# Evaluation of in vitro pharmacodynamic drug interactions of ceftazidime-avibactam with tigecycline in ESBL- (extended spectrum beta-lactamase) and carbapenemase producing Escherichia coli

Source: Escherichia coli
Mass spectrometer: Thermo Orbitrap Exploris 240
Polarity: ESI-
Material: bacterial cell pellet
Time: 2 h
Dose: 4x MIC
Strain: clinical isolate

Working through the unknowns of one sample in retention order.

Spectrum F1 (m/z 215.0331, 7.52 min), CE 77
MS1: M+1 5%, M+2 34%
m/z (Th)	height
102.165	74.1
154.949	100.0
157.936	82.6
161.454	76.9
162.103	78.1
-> Best ion formula, uncertain: C5H12O7P-. Some main peaks are unassigned, so the spectrum may be mixed.

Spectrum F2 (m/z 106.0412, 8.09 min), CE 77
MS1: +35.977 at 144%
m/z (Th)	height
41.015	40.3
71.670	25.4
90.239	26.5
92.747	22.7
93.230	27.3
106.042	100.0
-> Ion formula C5H4N3-; adduct and structure open. This scan alone may not settle the call.

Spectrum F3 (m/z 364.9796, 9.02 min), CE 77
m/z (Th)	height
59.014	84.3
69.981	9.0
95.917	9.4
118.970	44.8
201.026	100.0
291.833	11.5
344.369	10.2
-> Candidate ion formulas, none certain: C6H11N2O12P2- 0.11. The spectrum may be mixed.

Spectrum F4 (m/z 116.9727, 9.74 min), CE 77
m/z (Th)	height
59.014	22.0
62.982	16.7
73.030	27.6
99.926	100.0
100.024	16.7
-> No confident match or formula. The spectrum may be mixed.

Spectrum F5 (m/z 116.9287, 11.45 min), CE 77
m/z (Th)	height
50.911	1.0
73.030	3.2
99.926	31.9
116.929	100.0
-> Reads as inorganic or metal-containing ion. Confidence 0.65.

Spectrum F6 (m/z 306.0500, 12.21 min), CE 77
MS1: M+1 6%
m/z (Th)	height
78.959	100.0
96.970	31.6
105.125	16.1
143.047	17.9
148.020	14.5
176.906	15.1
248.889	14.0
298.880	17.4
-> Tentatively 2'-deoxycytidine 5'-monophosphate, Nc1ccn(C2CC(O)C(COP(=O)(O)O)O2)c(=O)n1 or a related isomer (C9H14N3O7P, [M-H]-). Confidence 0.56.
Peak formulas, by exact mass: 143.047 C5H7N2O3-; 96.970 H2O4P-; 78.959 O3P-
Structure candidates for C9H14N3O7P [M-H]-, most likely first: 0.34 2'-deoxycytidine 5'-monophosphate, Nc1ccn(C2CC(O)C(COP(=O)(O)O)O2)c(=O)n1; 0.66 none of these

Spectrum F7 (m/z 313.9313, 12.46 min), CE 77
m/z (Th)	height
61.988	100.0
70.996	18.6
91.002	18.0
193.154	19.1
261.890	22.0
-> Candidate ion formulas, none certain: C8H6Cl2NO6S- 0.09.

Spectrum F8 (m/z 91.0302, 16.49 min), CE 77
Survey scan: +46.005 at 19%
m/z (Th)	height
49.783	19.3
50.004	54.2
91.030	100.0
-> Ion formula C5H3N2-; adduct and structure open. This ion alone may not settle the call. Confidence 0.98.
Peak formulas, by exact mass: 91.030 C5H3N2- (precursor); 50.004 C3N- loss of C2H3N

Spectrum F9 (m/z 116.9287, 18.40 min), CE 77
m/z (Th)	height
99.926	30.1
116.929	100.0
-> Reads as inorganic or metal-containing ion. Confidence 0.65.
